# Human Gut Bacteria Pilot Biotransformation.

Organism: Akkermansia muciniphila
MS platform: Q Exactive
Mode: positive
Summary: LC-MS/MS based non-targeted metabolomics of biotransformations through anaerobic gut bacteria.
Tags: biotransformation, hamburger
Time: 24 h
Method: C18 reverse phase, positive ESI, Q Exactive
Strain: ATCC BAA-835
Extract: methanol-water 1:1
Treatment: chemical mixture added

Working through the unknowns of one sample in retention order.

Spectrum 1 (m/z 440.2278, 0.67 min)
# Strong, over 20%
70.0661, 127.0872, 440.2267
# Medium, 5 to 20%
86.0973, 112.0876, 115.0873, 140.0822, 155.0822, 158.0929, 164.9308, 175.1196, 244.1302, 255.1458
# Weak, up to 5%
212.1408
Likely formula C18H29N7O6 ([M+H]+, ion C18H30N7O6+). Class: Polypeptides. This scan alone may not settle the call. Estimated probability 0.85.
Candidates for C18H29N7O6 [M+H]+, with the chance of each: N=C(N)NCCCC(NC(=O)C1CCCN1C(=O)CNC(=O)C1CCC(=O)N1)C(=O)O (in silico) 0.13; something else 0.87
Peak formulas, by exact mass: 70.0661 C4H8N+; 86.0973 C5H12N+; 112.0876 C5H10N3+; 115.0873 C5H11N2O+; 127.0872 C6H11N2O+; 140.0822 C6H10N3O+; 155.0822 C7H11N2O2+; 158.0929 C6H12N3O2+; 175.1196 C6H15N4O2+; 212.1408 C10H18N3O2+; 244.1302 C10H18N3O4+; 255.1458 C11H19N4O3+; 440.2267 C18H30N7O6+ precursor

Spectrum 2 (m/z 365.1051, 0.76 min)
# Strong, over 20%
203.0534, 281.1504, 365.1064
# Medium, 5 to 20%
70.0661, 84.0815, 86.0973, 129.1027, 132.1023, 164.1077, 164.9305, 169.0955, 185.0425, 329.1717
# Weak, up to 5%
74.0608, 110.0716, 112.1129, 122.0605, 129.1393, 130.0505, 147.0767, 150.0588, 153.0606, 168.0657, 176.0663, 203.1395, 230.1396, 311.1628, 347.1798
Mass differences fit C6H12O6 to 185.0425. By mass alone: 164.1077 C10H14NO+, 147.0767 C5H11N2O3+, 132.1023 C6H14NO2+, 130.0505 C5H8NO3+, 129.1393 C7H17N2+, 129.1027 C6H13N2O+, 122.0605 C7H8NO+, 112.1129 C7H14N+, 110.0716 C5H8N3+, 86.0973 C5H12N+, 84.0815 C5H10N+, 74.0608 C3H8NO+. Often a marker: 86.0973 (leucine or isoleucine immonium), 84.0815 (lysine or pipecolate immonium); isomers are possible. Formula: undetermined. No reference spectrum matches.

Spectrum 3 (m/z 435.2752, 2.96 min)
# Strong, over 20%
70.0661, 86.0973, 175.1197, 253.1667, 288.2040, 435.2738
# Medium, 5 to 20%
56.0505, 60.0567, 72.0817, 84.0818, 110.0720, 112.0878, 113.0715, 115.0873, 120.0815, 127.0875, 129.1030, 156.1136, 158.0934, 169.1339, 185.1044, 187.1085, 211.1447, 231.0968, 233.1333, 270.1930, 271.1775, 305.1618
By mass alone: 169.1339 C9H17N2O+, 158.0934 C6H12N3O2+, 156.1136 C7H14N3O+, 129.1030 C6H13N2O+, 127.0875 C6H11N2O+, 120.0815 C8H10N+, 115.0873 C5H11N2O+, 113.0715 C5H9N2O+, 110.0720 C5H8N3+, 86.0973 C5H12N+. Often a marker: 86.0973 (leucine or isoleucine immonium); isomers are possible. Formula: undetermined. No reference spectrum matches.

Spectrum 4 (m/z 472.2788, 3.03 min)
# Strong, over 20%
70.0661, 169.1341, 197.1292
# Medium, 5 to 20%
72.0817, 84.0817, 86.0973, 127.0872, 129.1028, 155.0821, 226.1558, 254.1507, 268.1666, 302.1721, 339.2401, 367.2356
Likely formula C21H37N5O7 ([M+H]+, ion C21H38N5O7+). This scan alone may not settle the call. Estimated probability 0.71.
Peak formulas, by exact mass: 70.0661 C4H8N+; 72.0817 C4H10N+; 84.0817 C5H10N+; 86.0973 C5H12N+; 127.0872 C6H11N2O+; 129.1028 C6H13N2O+; 155.0821 C7H11N2O2+; 169.1341 C9H17N2O+; 197.1292 C10H17N2O2+; 226.1558 C11H20N3O2+; 254.1507 C12H20N3O3+; 268.1666 C13H22N3O3+; 302.1721 C13H24N3O5+; 367.2356 C18H31N4O4+

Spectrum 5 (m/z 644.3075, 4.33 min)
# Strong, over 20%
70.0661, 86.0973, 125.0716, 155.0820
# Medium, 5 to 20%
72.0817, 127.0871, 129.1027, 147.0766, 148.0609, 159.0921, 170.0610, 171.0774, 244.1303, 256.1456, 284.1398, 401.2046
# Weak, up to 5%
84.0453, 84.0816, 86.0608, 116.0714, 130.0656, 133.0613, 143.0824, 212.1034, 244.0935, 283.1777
Likely formula C30H41N7O9 ([M+H]+, ion C30H42N7O9+). Estimated probability 0.88.
Candidates for C30H41N7O9 [M+H]+, with the chance of each: CC(C)C(NC(=O)C(CCC(N)=O)NC(=O)C(CC(=O)O)NC(=O)C(Cc1c[nH]c2ccccc12)NC(=O)C1CCCN1)C(=O)O (in silico) 0.19; something else 0.81
Peak formulas, by exact mass: 70.0661 C4H8N+; 72.0817 C4H10N+; 84.0453 C4H6NO+; 84.0816 C5H10N+; 86.0608 C4H8NO+; 86.0973 C5H12N+; 116.0714 C5H10NO2+; 125.0716 C6H9N2O+; 127.0871 C6H11N2O+; 129.1027 C6H13N2O+; 130.0656 C9H8N+; 133.0613 C4H9N2O3+; 143.0824 C6H11N2O2+; 147.0766 C5H11N2O3+; 148.0609 C5H10NO4+; 155.0820 C7H11N2O2+; 159.0921 C10H11N2+; 170.0610 C11H8NO+; 171.0774 C7H11N2O3+; 212.1034 C9H14N3O3+; 244.0935 C9H14N3O5+; 244.1303 C10H18N3O4+; 256.1456 C15H18N3O+; 283.1777 C13H23N4O3+; 284.1398 C16H18N3O2+; 401.2046 C17H29N4O7+

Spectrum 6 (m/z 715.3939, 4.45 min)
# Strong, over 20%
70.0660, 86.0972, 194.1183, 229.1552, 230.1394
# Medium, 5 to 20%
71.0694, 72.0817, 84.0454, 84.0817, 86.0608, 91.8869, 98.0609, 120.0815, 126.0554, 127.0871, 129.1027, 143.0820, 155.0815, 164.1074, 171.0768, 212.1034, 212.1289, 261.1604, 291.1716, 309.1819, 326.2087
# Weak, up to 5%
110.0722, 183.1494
By mass alone: 171.0768 C7H11N2O3+, 164.1074 C10H14NO+, 143.0820 C6H11N2O2+, 129.1027 C6H13N2O+, 127.0871 C6H11N2O+, 126.0554 C6H8NO2+, 120.0815 C8H10N+, 98.0609 C5H8NO+, 86.0972 C5H12N+, 86.0608 C4H8NO+, 84.0817 C5H10N+, 72.0817 C4H10N+. Often a marker: 86.0972 (leucine or isoleucine immonium); isomers are possible. Formula: undetermined. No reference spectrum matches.

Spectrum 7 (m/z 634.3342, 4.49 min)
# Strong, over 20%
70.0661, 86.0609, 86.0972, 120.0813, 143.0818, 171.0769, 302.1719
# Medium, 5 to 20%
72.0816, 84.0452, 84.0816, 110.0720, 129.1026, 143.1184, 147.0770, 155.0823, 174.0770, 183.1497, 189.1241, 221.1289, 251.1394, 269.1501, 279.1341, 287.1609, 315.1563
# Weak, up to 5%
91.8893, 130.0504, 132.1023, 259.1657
By mass alone: 174.0770 C7H12NO4+, 171.0769 C7H11N2O3+, 155.0823 C7H11N2O2+, 147.0770 C5H11N2O3+, 143.1184 C7H15N2O+, 143.0818 C6H11N2O2+, 129.1026 C6H13N2O+, 120.0813 C8H10N+, 110.0720 C5H8N3+, 86.0972 C5H12N+, 86.0609 C4H8NO+, 84.0816 C5H10N+, 84.0452 C4H6NO+, 72.0816 C4H10N+. Often a marker: 120.0813 (phenylalanine immonium), 86.0972 (leucine or isoleucine immonium); isomers are possible. Formula: undetermined. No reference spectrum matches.

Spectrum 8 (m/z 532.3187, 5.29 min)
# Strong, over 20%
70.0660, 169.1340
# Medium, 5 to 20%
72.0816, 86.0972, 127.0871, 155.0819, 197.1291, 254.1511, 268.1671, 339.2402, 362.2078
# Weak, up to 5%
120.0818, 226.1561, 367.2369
By mass alone: 169.1340 C9H17N2O+, 155.0819 C7H11N2O2+, 127.0871 C6H11N2O+, 86.0972 C5H12N+, 72.0816 C4H10N+. Often a marker: 86.0972 (leucine or isoleucine immonium); isomers are possible. Formula: undetermined. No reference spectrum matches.

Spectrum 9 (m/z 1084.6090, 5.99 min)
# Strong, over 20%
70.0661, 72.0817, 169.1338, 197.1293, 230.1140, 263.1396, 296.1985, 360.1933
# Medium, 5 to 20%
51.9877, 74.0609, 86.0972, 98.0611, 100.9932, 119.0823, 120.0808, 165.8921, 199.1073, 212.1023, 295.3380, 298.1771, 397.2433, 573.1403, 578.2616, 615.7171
Tentative composition C52H82N11O14+. Estimated probability 0.63.
Candidates for C52H81N11O14 [M+H]+, with the chance of each: CC(C)C(NC(=O)C(NC(=O)C1CCCN1C(=O)C(NC(=O)C(CCC(N)=O)NC(=O)C(N)C(C)O)C(C)O)C(C)C)C(=O)NC(C(=O)N1CCCC1C(=O)N1CCCC1C(=O)NC(Cc1ccccc1)C(=O)O)C(C)C 0.28; something else 0.72
Peak formulas, by exact mass: 70.0661 C4H8N+; 72.0817 C4H10N+; 74.0609 C3H8NO+; 86.0972 C5H12N+; 98.0611 C5H8NO+; 119.0823 C4H11N2O2+; 120.0808 C8H10N+; 169.1338 C9H17N2O+; 197.1293 C10H17N2O2+; 230.1140 C9H16N3O4+; 263.1396 C14H19N2O3+; 295.3380 C21H43+; 296.1985 C15H26N3O3+; 298.1771 C14H24N3O4+

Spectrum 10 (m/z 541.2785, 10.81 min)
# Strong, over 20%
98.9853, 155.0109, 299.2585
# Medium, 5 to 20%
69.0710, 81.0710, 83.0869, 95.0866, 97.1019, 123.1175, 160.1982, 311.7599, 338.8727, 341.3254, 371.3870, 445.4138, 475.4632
A weak lead: LPI 15:0, C24H47O12P, [M+H-H2O]+. Estimated probability 0.66.
Peak formulas, by exact mass: 69.0710 C5H9+; 81.0710 C6H9+; 95.0866 C7H11+; 97.1019 C7H13+; 98.9853 H4O4P+; 123.1175 C9H15+; 155.0109 C3H8O5P+; 299.2585 C18H35O3+
